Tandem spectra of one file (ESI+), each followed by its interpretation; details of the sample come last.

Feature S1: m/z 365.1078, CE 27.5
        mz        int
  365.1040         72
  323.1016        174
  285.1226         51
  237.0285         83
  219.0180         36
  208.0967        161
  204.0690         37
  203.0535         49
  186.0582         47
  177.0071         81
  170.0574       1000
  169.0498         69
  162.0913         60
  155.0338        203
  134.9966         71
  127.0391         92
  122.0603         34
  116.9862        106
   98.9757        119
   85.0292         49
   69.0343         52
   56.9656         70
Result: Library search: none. Formula: undetermined. Low-mass fragments fit 169.0498 C8H9O4+, 155.0338 C7H7O4+, 127.0391 C6H7O3+.

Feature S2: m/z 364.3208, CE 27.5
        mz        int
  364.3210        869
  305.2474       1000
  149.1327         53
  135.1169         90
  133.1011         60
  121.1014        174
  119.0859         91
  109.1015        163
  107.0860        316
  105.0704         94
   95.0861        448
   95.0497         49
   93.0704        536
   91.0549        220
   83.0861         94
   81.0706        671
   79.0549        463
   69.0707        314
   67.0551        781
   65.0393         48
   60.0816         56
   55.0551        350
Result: Ion C23H42NO2+, likely [M]+ of C23H42NO2; structure open. Likely class: Organonitrogen compounds. (p = 0.85).

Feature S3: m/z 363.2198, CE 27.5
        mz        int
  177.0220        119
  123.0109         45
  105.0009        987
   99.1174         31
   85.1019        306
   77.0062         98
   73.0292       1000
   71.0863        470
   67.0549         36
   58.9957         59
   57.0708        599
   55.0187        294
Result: Ion formula probably C18H35O5S+. (p = 0.80).
Possible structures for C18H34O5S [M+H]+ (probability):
0.17 CCCCCCCCCCCCOC(=O)CCS(=O)CCC(=O)O (in silico)
0.83 none of these

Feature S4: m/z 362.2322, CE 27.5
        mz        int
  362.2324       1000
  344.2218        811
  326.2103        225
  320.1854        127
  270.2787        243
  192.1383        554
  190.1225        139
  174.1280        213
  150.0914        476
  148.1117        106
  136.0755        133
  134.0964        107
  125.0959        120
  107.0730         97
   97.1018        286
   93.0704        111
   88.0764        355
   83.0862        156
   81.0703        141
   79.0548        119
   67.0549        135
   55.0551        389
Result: Assigned ions: 344.2218 C21H30NO3+, 192.1383 C12H18NO+, 150.0914 C9H12NO+, 97.1018 C7H13+, 88.0764 C4H10NO+, 55.0551 C4H7+. Ion C21H32NO4+, likely [M+H]+ of C21H31NO4; structure open. (p = 0.84).

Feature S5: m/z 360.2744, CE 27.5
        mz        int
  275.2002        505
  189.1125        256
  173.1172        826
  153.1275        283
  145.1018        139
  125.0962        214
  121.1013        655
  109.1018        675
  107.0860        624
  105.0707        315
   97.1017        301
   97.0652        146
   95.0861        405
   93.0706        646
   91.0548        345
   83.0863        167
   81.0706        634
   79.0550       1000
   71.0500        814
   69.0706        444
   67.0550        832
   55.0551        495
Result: Peaks explained: 173.1172 C9H17O3+, 121.1013 C9H13+, 109.1018 C8H13+, 79.0550 C6H7+, 71.0500 C4H7O+, 67.0550 C5H7+. Ion C19H38NO5+, likely [M+NH4]+ of C19H34O5; structure open. (p = 0.82).

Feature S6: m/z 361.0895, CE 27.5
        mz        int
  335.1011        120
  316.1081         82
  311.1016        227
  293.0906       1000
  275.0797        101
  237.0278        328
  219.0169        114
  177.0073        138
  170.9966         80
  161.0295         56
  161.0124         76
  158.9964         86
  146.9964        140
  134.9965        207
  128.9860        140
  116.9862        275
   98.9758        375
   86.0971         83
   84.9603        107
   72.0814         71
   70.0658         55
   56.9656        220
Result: Likely calcium adduct ion: CaC10H22N2O8Na+. (p = 0.51).

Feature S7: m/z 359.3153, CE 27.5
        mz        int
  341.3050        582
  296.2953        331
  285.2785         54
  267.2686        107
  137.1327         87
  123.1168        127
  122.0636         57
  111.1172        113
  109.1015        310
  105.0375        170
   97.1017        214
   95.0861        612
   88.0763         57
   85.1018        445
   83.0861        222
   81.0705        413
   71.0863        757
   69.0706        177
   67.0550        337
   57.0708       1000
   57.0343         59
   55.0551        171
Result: Main product ions: 341.3050 C21H41O3+, 95.0861 C7H11+, 85.1018 C6H13+, 81.0705 C6H9+, 71.0863 C5H11+, 57.0708 C4H9+. Probably MG 18:0, C21H42O4, as [M+H]+. (p = 0.74).

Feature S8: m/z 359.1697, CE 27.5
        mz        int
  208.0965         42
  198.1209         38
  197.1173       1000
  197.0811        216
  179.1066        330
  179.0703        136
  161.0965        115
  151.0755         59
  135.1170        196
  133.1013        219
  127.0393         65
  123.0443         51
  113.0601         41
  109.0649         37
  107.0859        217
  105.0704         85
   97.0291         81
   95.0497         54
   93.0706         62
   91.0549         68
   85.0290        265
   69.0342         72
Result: Tentatively CC1(C)CC(OC2OC(CO)C(O)C(O)C2O)CC2(C)OC(=O)C=C12 or a related isomer (C17H26O8, [M+H]+). Likely class: Organooxygen compounds. (p = 0.59).
Possible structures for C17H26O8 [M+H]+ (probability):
0.59 CC1(C)CC(OC2OC(CO)C(O)C(O)C2O)CC2(C)OC(=O)C=C12
0.41 none of these

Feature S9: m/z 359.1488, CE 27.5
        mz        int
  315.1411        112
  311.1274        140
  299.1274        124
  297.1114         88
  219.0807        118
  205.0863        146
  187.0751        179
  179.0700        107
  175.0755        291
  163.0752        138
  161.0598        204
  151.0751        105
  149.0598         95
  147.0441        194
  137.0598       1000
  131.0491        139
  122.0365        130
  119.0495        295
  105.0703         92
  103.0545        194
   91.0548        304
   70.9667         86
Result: Tentatively COc1cc(C(O)C(CO)Oc2ccc(C=CCO)cc2OC)ccc1O (C20H24O7, [M+H-H2O]+). (p = 0.56).
Possible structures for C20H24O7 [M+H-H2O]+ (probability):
0.56 COc1cc(C(O)C(CO)Oc2ccc(C=CCO)cc2OC)ccc1O
0.44 none of these

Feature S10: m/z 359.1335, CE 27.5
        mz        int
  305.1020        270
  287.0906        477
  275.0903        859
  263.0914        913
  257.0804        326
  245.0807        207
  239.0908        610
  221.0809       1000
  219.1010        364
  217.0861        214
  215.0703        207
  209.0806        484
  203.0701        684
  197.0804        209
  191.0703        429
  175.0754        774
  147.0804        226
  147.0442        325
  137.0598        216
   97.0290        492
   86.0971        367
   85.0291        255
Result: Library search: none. Formula: undetermined. Precursor loses 3 H2O to 305.1020, C6H10O5 to 197.0804. Low-mass fragments fit 137.0598 C8H9O2+, 97.0290 C5H5O2+.

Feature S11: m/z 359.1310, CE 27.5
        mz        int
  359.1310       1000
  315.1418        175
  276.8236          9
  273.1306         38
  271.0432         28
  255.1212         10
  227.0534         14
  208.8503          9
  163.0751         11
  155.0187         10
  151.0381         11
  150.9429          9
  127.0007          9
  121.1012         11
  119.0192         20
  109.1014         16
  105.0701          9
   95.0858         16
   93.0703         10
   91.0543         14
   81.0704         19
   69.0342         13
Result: Ion formula probably C14H24NaO9+. (p = 0.88).

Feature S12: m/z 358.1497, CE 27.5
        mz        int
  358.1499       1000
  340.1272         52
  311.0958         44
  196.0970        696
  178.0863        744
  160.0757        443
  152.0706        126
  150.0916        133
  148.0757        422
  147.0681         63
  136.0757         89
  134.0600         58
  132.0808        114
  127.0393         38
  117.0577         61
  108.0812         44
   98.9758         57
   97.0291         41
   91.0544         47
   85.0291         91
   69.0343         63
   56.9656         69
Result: Ion C16H24NO8+, likely [M+H]+ of C16H23NO8; structure open. (p = 0.89).

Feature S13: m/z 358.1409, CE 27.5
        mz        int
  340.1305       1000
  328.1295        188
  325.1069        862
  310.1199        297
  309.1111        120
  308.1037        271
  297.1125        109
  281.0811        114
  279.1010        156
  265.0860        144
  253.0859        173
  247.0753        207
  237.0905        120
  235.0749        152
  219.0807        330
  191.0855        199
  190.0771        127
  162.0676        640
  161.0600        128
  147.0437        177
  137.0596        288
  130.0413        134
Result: Likely calcium adduct ion: CaC14H26N2O6+. (p = 0.74).

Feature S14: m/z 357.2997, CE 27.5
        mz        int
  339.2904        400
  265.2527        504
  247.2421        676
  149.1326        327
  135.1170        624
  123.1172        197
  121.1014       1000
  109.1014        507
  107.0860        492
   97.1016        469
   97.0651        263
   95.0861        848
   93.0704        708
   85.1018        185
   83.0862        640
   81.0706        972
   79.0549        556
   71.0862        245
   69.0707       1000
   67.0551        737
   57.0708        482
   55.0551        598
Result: Fragment formulas: 121.1014 C9H13+, 81.0706 C6H9+, 69.0707 C5H9+. A weak lead: MG 18:1, C21H40O4, [M+H]+. (p = 0.51).

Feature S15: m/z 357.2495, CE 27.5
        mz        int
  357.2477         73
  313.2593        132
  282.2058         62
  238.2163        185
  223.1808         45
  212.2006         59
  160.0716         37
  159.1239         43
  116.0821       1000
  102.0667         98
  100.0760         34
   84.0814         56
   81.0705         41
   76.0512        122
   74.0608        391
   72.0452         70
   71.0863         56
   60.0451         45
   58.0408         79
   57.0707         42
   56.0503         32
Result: Fragment formulas: 313.2593 C16H33N4O2+, 238.2163 C15H28NO+, 116.0821 C4H10N3O+, 102.0667 C3H8N3O+, 74.0608 C3H8NO+, 72.0452 C3H6NO+. Ion formula probably C17H33N4O4+. (p = 0.56).

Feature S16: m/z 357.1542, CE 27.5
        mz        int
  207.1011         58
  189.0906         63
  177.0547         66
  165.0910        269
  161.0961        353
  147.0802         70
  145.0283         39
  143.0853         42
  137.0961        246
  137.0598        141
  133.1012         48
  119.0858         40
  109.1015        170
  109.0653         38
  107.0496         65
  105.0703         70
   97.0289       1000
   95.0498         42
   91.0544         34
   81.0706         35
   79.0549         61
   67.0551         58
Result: Assigned ions: 165.0910 C10H13O2+, 161.0961 C11H13O+, 137.0961 C9H13O+, 97.0289 C5H5O2+. Ion C17H25O8+, likely [M+H]+ of C17H24O8; structure open. (p = 0.84).

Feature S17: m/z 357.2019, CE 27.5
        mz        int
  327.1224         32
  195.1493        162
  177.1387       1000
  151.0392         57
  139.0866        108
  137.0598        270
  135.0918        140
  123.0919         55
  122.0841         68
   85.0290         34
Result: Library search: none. Tentative formulas, best first: C17H29N2O6+ (81% of fragment height). The first would be C17H28N2O6 as [M+H]+. Precursor loses C6H10O5 to 195.1493, C6H12O6 to 177.1387. Low-mass fragments fit 139.0866 C7H11N2O+, 137.0598 C8H9O2+, 135.0918 C8H11N2+, 123.0919 C7H11N2+.

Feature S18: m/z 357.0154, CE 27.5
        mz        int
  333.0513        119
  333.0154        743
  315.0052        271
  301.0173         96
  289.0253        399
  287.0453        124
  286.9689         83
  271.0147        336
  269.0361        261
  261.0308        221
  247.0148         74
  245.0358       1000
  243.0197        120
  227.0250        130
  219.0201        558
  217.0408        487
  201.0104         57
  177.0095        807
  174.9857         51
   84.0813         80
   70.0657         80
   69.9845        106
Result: Reads as metal adduct ion. (p = 0.54).

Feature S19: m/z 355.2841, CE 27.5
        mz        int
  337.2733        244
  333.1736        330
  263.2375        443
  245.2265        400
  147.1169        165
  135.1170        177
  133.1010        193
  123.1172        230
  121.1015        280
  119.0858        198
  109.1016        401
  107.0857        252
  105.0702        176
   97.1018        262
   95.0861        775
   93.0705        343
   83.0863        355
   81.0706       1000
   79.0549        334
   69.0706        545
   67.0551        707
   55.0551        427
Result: Ion C21H39O4+, likely [M+H]+ of C21H38O4; structure open. (p = 0.95).

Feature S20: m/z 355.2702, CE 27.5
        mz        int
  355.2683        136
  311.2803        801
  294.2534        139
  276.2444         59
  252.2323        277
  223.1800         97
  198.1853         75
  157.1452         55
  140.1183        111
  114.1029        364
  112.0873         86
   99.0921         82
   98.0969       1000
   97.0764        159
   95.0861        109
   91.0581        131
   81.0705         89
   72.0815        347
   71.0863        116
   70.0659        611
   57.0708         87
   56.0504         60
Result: Ion formula probably C18H35N4O3+. (p = 0.59).

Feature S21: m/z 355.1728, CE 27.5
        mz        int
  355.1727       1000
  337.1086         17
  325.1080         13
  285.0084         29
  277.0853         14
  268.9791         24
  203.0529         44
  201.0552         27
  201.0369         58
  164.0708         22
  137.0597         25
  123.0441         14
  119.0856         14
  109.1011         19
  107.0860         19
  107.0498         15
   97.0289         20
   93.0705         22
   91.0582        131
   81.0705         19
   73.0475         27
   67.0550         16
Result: Ion formula probably C16H28NaO7+.

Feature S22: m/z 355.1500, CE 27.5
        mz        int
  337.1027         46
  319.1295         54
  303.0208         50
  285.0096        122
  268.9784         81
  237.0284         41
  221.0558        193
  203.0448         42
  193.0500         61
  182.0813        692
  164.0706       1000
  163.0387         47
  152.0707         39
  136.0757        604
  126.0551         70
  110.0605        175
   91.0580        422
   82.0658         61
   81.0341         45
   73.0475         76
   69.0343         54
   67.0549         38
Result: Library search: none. Tentative formulas, best first: C16H23N2O7+ (59% of fragment height). The first would be C16H22N2O7 as [M+H]+. Low-mass fragments fit 136.0757 C8H10NO+, 126.0551 C6H8NO2+, 110.0605 C6H8NO+. Often a marker: 136.0757 (tyrosine immonium); isomers are possible.

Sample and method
Species named by the depositors: Indigofera bungeana
Mass spectrometer: Q Exactive
Project: Reference metabolome of Indigofera bungeana, several tissues, redundant spectra removed
